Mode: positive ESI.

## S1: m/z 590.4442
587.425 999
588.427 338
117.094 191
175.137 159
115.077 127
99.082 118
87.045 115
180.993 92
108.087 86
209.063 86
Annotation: By mass alone: 87.045 C4H7O2+. Eluted at 8.4 min.

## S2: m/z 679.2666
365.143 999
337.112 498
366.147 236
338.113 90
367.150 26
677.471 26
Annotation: Tentative formulas, best first: C33H43O15+, score 0.14. Eluted at 8.3 min.

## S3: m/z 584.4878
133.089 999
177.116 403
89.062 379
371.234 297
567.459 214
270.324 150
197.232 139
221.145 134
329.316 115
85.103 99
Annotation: Neutral losses: NH3 to 567.459. By mass alone: 85.103 C6H13+. Eluted at 7.9 min.

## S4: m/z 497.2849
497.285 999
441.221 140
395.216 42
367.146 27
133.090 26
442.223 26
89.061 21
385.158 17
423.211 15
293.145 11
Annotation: Neutral losses: C4H8 to 441.221. By mass alone: 89.061 C4H9O2+. Often a marker: 89.061 (polyethylene glycol unit); isomers are possible. Eluted at 7.7 min.

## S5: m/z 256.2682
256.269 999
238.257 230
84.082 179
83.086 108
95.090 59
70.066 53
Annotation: Neutral losses: H2O to 238.257. Eluted at 8.7 min.

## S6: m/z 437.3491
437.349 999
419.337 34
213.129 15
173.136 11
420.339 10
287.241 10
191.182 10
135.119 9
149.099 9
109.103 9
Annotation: Neutral losses: H2O to 419.337. Eluted at 8.9 min.

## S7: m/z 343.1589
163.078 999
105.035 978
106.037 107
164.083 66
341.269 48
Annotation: The ion is C20H23O5+. This scan alone may not settle the call. Some main peaks are unassigned, so the spectrum may be mixed. Eluted at 9.1 min.

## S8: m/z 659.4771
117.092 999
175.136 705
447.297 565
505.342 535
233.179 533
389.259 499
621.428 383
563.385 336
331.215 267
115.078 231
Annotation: By mass alone: 117.092 C6H13O2+. Eluted at 8.8 min.

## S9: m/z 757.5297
757.529 999 C42H75N2NaO6P+ precursor
447.299 58
505.339 51
389.256 44
563.384 42
117.092 39 C6H13O2+
621.425 38
175.134 37 C9H19O3+
186.127 34
679.471 32
Annotation: Best ion formula, uncertain: C42H75N2NaO6P+. This ion alone may not settle the call. Eluted at 9.4 min.

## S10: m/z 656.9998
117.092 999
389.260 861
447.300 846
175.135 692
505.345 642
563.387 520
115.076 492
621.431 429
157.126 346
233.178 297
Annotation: Not annotated. Eluted at 8.9 min.

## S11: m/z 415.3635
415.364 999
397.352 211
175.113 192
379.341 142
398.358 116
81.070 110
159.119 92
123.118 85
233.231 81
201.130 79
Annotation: Neutral losses: H2O to 397.352, 2 H2O to 379.341. By mass alone: 123.118 C9H15+. Eluted at 9.2 min.

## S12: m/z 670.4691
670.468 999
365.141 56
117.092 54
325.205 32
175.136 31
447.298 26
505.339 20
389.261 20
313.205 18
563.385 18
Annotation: By mass alone: 117.092 C6H13O2+. Eluted at 8.8 min.

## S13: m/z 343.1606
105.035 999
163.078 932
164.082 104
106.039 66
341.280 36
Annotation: Tentative formulas, best first: C18H23N4OS+, score 0.40. Eluted at 8.9 min.

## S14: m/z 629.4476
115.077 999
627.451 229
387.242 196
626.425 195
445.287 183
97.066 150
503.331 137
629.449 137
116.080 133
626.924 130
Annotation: By mass alone: 115.077 C6H11O2+, 97.066 C6H9O+. Eluted at 8.7 min.

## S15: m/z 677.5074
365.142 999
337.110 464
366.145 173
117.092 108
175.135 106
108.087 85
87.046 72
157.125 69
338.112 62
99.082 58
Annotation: Best ion formula, uncertain: C37H70N2NaO7+. This scan alone may not settle the call. Eluted at 9.0 min.

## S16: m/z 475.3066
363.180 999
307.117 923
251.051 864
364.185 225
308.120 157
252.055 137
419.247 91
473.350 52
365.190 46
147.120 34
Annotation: Tentative formulas, best first: C28H43O6+, score 0.40. Eluted at 8.2 min.

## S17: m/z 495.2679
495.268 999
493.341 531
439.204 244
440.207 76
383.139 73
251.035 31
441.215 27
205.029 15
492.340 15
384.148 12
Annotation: The ion is C30H40O4P+. This scan alone may not settle the call. Eluted at 8.1 min.

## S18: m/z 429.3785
429.378 999 C29H49O2+ precursor
411.368 255
175.114 175 C12H15O+
95.086 116 C7H11+
159.119 102 C12H15+
393.357 98
157.104 80
412.369 75
135.118 70 C10H15+
109.102 63 C8H13+
Annotation: The ion is C29H49O2+. Eluted at 9.4 min.

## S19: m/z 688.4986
117.093 999 C6H13O2+
175.135 678
447.299 431 C23H43O8+
505.342 421 C26H49O9+ loss of C11H21NO
389.258 400 C20H37O7+
686.462 347
233.180 320
563.388 296
686.962 259
679.469 258
Annotation: Best ion formula, uncertain: C37H70NO10+. This ion alone may not settle the call. Eluted at 9.0 min.

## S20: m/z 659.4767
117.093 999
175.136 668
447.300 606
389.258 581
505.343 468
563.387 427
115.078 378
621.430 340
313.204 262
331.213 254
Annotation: By mass alone: 117.093 C6H13O2+. Eluted at 8.8 min.

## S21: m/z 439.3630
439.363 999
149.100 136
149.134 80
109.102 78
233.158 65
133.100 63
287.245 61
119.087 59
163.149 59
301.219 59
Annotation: Tentative formulas, best first: C27H51O2S+, score 0.77. If C27H51O2S+: fragments: 301.219 C17H33O2S+, 233.158 C12H25O2S+, 163.149 C12H19+, 149.134 C11H17+, 149.100 C7H17OS+, 119.087 C9H11+, 109.102 C8H13+. Eluted at 9.2 min.

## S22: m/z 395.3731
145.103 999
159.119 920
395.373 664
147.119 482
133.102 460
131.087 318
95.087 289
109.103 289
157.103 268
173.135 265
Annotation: By mass alone: 133.102 C10H13+, 131.087 C10H11+, 109.103 C8H13+, 95.087 C7H11+. Eluted at 9.3 min.

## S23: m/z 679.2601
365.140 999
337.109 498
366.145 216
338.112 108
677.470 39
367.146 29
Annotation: Tentative formulas, best first: C33H43O15+, score 0.38. Eluted at 9.4 min.

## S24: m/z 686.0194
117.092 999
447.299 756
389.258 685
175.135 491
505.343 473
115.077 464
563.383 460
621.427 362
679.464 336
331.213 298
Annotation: By mass alone: 115.077 C6H11O2+. Eluted at 9.1 min.

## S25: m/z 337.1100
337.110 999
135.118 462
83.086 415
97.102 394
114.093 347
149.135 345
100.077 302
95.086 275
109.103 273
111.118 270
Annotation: By mass alone: 135.118 C10H15+, 111.118 C8H15+, 109.103 C8H13+, 100.077 C5H10NO+, 97.102 C7H13+, 95.086 C7H11+, 83.086 C6H11+. Eluted at 9.2 min.

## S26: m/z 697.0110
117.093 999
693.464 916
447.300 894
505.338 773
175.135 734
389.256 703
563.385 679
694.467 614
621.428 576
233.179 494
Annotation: By mass alone: 117.093 C6H13O2+. Eluted at 9.0 min.

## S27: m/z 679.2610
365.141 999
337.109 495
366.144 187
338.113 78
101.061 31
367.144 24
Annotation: Tentative formulas, best first: C33H43O15+, score 0.41; C31H44NaO15+, score 0.10. Eluted at 9.3 min.

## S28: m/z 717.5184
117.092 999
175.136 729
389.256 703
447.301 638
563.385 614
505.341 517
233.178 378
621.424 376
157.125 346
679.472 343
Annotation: Not annotated. Eluted at 9.2 min.

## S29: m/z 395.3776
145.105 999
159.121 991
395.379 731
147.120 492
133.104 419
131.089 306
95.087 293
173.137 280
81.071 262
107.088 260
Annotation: By mass alone: 81.071 C6H9+. Eluted at 7.8 min.

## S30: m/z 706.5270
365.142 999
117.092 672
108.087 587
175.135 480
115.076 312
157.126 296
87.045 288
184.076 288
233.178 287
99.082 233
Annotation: By mass alone: 99.082 C6H11O+, 87.045 C4H7O2+. Eluted at 9.2 min.

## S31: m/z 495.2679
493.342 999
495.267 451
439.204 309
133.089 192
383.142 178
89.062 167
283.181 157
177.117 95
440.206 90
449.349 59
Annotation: The ion is C30H40O4P+. Eluted at 8.0 min.

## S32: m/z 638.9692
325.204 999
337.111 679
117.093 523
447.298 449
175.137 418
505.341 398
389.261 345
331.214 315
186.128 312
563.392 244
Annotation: By mass alone: 117.093 C6H13O2+. Eluted at 8.6 min.

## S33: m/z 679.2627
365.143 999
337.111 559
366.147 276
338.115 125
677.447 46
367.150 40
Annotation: Tentative formulas, best first: C33H43O15+, score 0.37. Eluted at 8.9 min.

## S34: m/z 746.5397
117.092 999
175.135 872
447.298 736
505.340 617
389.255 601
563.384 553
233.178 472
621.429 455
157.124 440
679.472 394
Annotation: By mass alone: 157.124 C9H17O2+, 117.092 C6H13O2+. Eluted at 9.4 min.

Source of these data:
Source: Homo sapiens
Instrument: maXis
Preparation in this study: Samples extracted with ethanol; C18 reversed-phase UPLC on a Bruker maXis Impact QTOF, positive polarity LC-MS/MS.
Clinical group: healthy late preterm infant
Method: C18 RP-UPLC maXis Impact positive mode
Material: oral cavity swab
